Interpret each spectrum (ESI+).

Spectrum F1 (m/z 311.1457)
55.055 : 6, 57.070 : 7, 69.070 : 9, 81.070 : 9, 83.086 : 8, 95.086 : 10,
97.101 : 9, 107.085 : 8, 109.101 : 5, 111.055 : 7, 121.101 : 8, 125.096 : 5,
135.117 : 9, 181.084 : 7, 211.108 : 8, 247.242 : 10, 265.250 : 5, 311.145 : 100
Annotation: Low-mass fragments fit 111.055 C5H7N2O+, 109.101 C8H13+, 107.085 C8H11+, 97.101 C7H13+, 95.086 C7H11+, 83.086 C6H11+, 81.070 C6H9+, 69.070 C5H9+, 57.070 C4H9+, 55.055 C4H7+. Elutes at 1.2 min.

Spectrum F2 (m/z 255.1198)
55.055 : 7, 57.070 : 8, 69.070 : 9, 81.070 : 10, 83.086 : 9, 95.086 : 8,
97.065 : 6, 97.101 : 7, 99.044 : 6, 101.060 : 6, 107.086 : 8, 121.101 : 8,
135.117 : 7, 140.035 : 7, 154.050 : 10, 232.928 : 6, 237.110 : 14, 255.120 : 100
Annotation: C11H20NaO5+; most likely C11H20O5 as [M+Na]+. No structure assigned. A better scan would help confirm this. Elutes at 1.2 min.
Fragment ions: 55.055: C4H7+; 57.070: C4H9+; 69.070: C5H9+; 81.070: C6H9+; 83.086: C6H11+; 95.086: C7H11+; 97.065: C6H9O+; 97.101: C7H13+; 99.044: C5H7O2+; 101.060: C5H9O2+; 107.086: C8H11+; 237.110: C11H18NaO4+; 255.120: precursor

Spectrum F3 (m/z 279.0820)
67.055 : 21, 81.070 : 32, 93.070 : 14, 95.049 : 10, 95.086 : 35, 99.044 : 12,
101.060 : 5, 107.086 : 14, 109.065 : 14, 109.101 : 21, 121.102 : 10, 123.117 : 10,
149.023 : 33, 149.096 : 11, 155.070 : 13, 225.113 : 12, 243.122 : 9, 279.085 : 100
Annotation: Low-mass fragments fit 123.117 C9H15+, 109.101 C8H13+, 107.086 C8H11+, 95.086 C7H11+, 93.070 C7H9+, 67.055 C5H7+. Formula candidates: C9H15N2O8+ 0.50. Elutes at 1.3 min.

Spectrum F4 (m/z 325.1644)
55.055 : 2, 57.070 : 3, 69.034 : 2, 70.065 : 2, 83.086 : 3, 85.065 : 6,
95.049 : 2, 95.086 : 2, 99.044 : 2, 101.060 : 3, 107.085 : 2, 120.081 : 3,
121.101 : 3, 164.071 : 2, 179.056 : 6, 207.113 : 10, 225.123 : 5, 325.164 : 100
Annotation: Low-mass fragments fit 120.081 C8H10N+, 107.085 C8H11+, 95.086 C7H11+, 83.086 C6H11+, 70.065 C4H8N+, 69.034 C4H5O+, 57.070 C4H9+, 55.055 C4H7+. Elutes at 1.2 min.

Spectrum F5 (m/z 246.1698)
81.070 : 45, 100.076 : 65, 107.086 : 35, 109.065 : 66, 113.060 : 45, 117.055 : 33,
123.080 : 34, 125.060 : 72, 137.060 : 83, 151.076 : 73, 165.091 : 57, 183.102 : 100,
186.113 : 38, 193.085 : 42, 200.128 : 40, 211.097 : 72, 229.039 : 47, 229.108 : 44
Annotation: Ion formula probably C12H24NO4+. Elutes at 1.3 min.
Fragment ions: 81.070: C6H9+; 107.086: C8H11+; 109.065: C7H9O+; 113.060: C6H9O2+; 117.055: C5H9O3+; 123.080: C8H11O+; 125.060: C7H9O2+; 151.076: C9H11O2+; 165.091: C10H13O2+; 183.102: C10H15O3+; 186.113: C9H16NO3+; 200.128: C10H18NO3+

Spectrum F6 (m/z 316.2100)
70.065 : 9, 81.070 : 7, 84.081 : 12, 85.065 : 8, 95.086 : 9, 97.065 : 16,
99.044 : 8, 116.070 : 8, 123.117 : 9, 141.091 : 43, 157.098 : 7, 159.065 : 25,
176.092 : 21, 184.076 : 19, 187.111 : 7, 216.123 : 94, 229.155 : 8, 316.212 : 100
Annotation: Ion formula probably C16H30NO5+. Elutes at 1.2 min.
Chance of each structure for C16H29NO5 [M+H]+: COC(=O)CCC(=O)OCCN1C(C)(C)CC(O)CC1(C)C: 0.19; C=C(CC(=O)OC)OOCCN1C(C)(C)CC(O)CC1(C)C: 0.11; none of these: 0.70
Fragment ions: 70.065: C4H8N+; 81.070: C6H9+; 84.081: C5H10N+; 85.065: C5H9O+; 95.086: C7H11+; 97.065: C6H9O+; 99.044: C5H7O2+; 116.070: C5H10NO2+; 123.117: C9H15+; 141.091: C8H13O2+; 159.065: C7H11O4+; 176.092: C7H14NO4+; 187.111: C13H15O+; 216.123: C10H18NO4+; 316.212: precursor

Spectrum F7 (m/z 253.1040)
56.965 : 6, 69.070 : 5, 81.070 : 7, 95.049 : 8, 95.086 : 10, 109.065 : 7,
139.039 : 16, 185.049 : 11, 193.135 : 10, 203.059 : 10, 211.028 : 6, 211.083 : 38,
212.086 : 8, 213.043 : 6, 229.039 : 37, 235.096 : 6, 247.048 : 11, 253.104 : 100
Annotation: Composition C11H18NaO5+; not identified further. A better scan would help confirm this. Elutes at 1.3 min.

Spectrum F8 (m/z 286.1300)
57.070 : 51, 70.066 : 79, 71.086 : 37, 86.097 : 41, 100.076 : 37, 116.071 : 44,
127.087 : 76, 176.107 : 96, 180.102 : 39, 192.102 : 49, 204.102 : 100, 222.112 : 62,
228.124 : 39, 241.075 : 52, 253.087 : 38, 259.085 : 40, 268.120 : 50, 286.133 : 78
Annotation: Ion formula probably C13H20NO6+. A better scan would help confirm this. Elutes at 1.2 min.
Fragment ions: 57.070: C4H9+; 70.066: C4H8N+; 71.086: C5H11+; 86.097: C5H12N+; 100.076: C5H10NO+; 116.071: C5H10NO2+; 176.107: C11H14NO+; 180.102: C10H14NO2+; 192.102: C11H14NO2+; 204.102: C12H14NO2+; 222.112: C12H16NO3+; 228.124: C11H18NO4+

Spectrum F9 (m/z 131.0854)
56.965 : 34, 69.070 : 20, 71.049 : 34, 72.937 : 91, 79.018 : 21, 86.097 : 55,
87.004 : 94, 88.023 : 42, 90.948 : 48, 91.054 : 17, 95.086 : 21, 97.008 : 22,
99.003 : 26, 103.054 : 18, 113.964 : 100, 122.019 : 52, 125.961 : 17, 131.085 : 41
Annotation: Neutral losses: C2H4 to 103.054. Low-mass fragments fit 103.054 C8H7+, 91.054 C7H7+, 69.070 C5H9+. Elutes at 1.3 min.

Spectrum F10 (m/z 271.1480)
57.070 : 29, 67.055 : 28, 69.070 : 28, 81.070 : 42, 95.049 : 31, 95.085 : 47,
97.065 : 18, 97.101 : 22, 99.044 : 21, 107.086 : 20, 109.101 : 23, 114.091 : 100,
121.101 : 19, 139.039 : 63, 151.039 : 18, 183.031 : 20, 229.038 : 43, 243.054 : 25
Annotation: Low-mass fragments fit 109.101 C8H13+, 107.086 C8H11+, 97.101 C7H13+, 95.085 C7H11+, 81.070 C6H9+, 69.070 C5H9+, 67.055 C5H7+, 57.070 C4H9+. Elutes at 1.2 min.

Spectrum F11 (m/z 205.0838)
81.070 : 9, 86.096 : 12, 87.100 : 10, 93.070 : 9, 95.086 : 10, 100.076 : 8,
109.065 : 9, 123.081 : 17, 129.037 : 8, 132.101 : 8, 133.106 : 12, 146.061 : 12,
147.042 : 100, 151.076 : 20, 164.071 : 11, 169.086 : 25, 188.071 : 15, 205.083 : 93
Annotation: Low-mass fragments fit 95.086 C7H11+, 93.070 C7H9+, 86.096 C5H12N+, 81.070 C6H9+. Elutes at 1.3 min.

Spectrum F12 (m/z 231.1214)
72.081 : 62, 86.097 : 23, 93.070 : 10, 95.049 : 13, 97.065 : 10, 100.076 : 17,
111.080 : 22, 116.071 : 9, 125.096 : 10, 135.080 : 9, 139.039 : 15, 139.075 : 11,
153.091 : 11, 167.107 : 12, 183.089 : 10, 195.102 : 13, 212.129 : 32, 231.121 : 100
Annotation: Neutral losses: 2 H2O to 195.102, CH2O2 + H2O to 167.107. Low-mass fragments fit 93.070 C7H9+, 86.097 C5H12N+, 72.081 C4H10N+. Elutes at 1.4 min.

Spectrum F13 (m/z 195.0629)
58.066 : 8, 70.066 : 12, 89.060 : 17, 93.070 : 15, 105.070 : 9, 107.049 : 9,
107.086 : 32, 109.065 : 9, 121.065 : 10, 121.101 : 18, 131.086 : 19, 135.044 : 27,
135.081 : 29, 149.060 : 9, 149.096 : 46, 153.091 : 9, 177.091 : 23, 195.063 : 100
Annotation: Low-mass fragments fit 93.070 C7H9+, 89.060 C4H9O2+, 58.066 C3H8N+. Elutes at 1.3 min.

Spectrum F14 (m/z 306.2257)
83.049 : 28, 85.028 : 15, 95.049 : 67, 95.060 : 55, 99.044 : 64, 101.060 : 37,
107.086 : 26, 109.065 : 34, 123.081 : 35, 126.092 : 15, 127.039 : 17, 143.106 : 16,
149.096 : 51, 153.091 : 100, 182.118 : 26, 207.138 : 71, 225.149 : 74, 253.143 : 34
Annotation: Ion formula probably C15H32NO5+. A better scan would help confirm this. Elutes at 1.4 min.
Fragment ions: 83.049: C5H7O+; 85.028: C4H5O2+; 95.049: C6H7O+; 99.044: C5H7O2+; 101.060: C5H9O2+; 107.086: C8H11+; 109.065: C7H9O+; 123.081: C8H11O+; 127.039: C6H7O3+; 143.106: C8H15O2+; 149.096: C10H13O+; 153.091: C9H13O2+; 207.138: C13H19O2+; 225.149: C13H21O3+

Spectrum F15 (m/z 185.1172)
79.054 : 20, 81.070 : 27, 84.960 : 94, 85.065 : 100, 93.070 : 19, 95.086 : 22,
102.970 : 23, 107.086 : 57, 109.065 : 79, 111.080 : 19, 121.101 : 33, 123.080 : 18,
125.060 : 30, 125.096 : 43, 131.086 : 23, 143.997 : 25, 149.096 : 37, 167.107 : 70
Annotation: C10H17O3+; most likely C10H16O3 as [M+H]+. No structure assigned. Elutes at 1.3 min.
Fragment ions: 79.054: C6H7+; 81.070: C6H9+; 85.065: C5H9O+; 93.070: C7H9+; 95.086: C7H11+; 107.086: C8H11+; 109.065: C7H9O+; 111.080: C7H11O+; 123.080: C8H11O+; 125.060: C7H9O2+; 131.086: C10H11+; 149.096: C10H13O+; 167.107: C10H15O2+

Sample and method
Species: Homo sapiens
Instrument: Q Exactive
Study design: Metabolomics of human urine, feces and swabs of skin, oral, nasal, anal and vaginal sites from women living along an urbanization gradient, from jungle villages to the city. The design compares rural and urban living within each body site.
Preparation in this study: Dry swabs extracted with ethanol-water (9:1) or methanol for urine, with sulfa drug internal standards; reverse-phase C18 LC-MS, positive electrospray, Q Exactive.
This injection: material: feces; method: C18 positive ESI, Q Exactive; extract: ethanol-water (9:1); clinical group: healthy
Project: Amerindians UrbanizationGradient
Tags: feces, urine, skin, urban
